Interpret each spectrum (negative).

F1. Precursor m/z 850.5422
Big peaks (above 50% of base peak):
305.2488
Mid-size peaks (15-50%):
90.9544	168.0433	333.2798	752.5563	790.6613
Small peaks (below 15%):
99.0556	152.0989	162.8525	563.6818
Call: A weak lead: PC 42:11, C50H78NO8P, [M-H]-. (p = 0.56).
Peak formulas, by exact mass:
m/z 168.0433 C4H11NO4P-
m/z 305.2488 C20H33O2-
m/z 333.2798 C22H37O2-

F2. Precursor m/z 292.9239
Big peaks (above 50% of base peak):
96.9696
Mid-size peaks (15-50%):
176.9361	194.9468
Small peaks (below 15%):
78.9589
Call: Likely inorganic or metal-containing ion. (p = 0.80).

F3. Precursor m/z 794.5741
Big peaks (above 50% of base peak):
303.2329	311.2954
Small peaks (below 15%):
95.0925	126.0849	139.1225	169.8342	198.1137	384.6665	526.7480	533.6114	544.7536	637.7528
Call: C45H81NO8P-; most likely C45H82NO8P as [M-H]-. No structure assigned. Class: Glycerophospholipids. This scan alone may not settle the call. (p = 0.93).
Peak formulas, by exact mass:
m/z 198.1137 C10H16NO3-
m/z 303.2329 C20H31O2-
m/z 311.2954 C20H39O2-

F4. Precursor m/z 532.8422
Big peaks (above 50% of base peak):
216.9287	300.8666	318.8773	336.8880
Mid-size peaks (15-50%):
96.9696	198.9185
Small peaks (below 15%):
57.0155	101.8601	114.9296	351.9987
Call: Likely inorganic or metal-containing ion. (p = 0.80).

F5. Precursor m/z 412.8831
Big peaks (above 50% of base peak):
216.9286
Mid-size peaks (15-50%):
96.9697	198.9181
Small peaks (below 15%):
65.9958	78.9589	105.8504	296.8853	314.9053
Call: Likely inorganic or metal-containing ion. (p = 0.80).

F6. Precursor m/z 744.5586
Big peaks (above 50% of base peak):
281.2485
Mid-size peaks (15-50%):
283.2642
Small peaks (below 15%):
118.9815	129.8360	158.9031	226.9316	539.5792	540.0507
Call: Probably PE 36:1, C41H80NO8P, as [M-H]-. (p = 0.89).
Peak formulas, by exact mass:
m/z 281.2485 C18H33O2-
m/z 283.2642 C18H35O2-
m/z 539.5792 C36H75O2-

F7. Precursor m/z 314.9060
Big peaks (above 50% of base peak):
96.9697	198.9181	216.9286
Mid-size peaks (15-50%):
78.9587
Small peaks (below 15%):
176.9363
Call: Likely inorganic or metal-containing ion. (p = 0.80).

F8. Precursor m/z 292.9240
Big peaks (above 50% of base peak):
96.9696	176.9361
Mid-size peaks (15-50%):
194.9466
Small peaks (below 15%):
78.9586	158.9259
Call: Likely inorganic or metal-containing ion. (p = 0.80).

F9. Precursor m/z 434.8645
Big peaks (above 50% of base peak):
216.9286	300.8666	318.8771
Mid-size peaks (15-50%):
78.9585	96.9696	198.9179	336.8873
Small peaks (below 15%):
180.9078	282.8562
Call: Likely inorganic or metal-containing ion. (p = 0.80).

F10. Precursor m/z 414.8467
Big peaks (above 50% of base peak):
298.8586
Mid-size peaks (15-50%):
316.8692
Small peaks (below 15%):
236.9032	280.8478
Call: Likely inorganic or metal-containing ion. (p = 0.80).

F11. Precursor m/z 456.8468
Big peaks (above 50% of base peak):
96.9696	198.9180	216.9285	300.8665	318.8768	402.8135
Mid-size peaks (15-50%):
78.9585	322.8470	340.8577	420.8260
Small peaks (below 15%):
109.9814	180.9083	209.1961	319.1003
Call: Likely inorganic or metal-containing ion. (p = 0.80).

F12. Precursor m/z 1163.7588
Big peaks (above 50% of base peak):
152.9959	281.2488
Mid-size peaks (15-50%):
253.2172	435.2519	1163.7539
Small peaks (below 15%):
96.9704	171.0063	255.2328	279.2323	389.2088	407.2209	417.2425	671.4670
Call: Tentative composition C61H113O16P2-. (p = 0.53).
Peak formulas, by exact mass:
m/z 96.9704 H2O4P-
m/z 152.9959 C3H6O5P-
m/z 253.2172 C16H29O2-
m/z 281.2488 C18H33O2-
m/z 389.2088 C19H34O6P-
m/z 407.2209 C19H36O7P-
m/z 435.2519 C21H40O7P-
m/z 671.4670 C37H68O8P-
m/z 1163.7539 C61H113O16P2- precursor
Chance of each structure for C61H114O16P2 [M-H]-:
8% CCCCCCC=CCCCCCCCC(=O)OCC(COP(=O)(O)OCC(O)COP(=O)(O)OCC(O)COC(=O)CCCCCCCC=CCCCCCCCC)OC(=O)CCCCCCCC=CCCCCCCCC
6% CCCCCCC=CCCCCCCCC(=O)OC(COC(=O)CCCCCCCC=CCCCCCCCC)COP(=O)(O)OCC(O)COP(=O)(O)OCC(O)COC(=O)CCCCCCCC=CCCCCCCCC
86% not listed

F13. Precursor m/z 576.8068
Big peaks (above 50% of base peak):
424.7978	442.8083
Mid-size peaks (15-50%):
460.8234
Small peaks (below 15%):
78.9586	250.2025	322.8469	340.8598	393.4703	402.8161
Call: Likely inorganic or metal-containing ion. (p = 0.80).

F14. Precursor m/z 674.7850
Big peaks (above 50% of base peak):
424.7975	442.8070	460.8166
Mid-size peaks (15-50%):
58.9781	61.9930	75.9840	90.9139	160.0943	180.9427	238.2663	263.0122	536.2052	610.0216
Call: Likely inorganic or metal-containing ion. (p = 0.80).

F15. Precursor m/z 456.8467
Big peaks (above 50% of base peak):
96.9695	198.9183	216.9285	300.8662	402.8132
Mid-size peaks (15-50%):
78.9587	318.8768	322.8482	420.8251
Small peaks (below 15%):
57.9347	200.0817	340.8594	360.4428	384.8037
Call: Likely inorganic or metal-containing ion. (p = 0.80).

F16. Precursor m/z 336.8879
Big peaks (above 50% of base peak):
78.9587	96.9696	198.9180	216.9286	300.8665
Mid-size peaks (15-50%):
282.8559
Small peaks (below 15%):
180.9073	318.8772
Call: Likely inorganic or metal-containing ion. (p = 0.80).

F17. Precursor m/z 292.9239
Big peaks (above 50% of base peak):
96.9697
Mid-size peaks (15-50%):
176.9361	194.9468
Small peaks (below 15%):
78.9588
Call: Likely inorganic or metal-containing ion. (p = 0.80).

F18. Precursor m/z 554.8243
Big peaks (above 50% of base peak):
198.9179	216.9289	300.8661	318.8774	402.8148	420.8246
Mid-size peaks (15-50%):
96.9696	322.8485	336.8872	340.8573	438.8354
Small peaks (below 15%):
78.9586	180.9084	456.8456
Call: Likely inorganic or metal-containing ion. (p = 0.80).

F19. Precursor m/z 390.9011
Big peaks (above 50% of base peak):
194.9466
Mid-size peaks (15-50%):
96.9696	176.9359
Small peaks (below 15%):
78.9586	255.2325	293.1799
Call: Likely inorganic or metal-containing ion. (p = 0.80).

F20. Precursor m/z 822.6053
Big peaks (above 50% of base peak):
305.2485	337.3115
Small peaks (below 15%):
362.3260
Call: Probably PE 42:4, C47H86NO8P, as [M-H]-. (p = 0.82).
Peak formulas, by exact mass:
m/z 305.2485 C20H33O2-
m/z 337.3115 C22H41O2-

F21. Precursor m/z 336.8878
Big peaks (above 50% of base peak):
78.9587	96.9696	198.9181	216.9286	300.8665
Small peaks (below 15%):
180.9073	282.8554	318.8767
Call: Likely inorganic or metal-containing ion. (p = 0.80).

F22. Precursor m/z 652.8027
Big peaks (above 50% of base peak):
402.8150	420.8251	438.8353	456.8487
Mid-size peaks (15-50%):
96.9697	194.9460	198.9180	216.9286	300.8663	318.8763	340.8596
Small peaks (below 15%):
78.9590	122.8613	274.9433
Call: Likely inorganic or metal-containing ion. (p = 0.80).

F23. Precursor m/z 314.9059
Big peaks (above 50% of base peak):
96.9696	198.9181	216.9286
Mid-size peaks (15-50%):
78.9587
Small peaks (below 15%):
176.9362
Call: Likely inorganic or metal-containing ion. (p = 0.80).

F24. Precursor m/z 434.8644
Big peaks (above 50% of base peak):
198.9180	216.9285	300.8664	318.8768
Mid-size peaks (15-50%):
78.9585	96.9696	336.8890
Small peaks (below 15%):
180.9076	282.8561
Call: Likely inorganic or metal-containing ion. (p = 0.80).

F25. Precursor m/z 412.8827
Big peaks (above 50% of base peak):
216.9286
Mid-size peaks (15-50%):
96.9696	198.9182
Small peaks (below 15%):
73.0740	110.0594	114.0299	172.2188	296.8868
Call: Likely inorganic or metal-containing ion. (p = 0.80).

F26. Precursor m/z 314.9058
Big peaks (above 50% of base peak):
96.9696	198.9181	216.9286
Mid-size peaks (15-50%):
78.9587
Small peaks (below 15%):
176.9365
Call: Likely inorganic or metal-containing ion. (p = 0.80).

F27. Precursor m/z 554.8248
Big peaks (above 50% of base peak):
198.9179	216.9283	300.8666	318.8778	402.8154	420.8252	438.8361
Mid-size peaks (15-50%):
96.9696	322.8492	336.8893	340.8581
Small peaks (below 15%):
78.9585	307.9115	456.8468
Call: Likely inorganic or metal-containing ion. (p = 0.80).

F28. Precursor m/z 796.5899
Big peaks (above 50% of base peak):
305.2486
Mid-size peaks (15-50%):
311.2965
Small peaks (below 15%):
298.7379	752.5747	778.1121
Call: Probably PE 40:3, C45H84NO8P, as [M-H]-. (p = 0.82).
Peak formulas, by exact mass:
m/z 305.2486 C20H33O2-
m/z 311.2965 C20H39O2-

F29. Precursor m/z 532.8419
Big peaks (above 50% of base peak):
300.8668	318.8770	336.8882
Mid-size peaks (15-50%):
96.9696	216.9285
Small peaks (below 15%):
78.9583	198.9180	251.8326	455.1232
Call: Likely inorganic or metal-containing ion. (p = 0.80).

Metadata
Sample origin: Homo sapiens
MS platform: Thermo Q Exactive Orbitrap
Strain: LNCaP AI
Method: negative polarity, reversed-phase C18
Material: LNCaP AI cells
Extract: butanol-methanol (1:1)
Sample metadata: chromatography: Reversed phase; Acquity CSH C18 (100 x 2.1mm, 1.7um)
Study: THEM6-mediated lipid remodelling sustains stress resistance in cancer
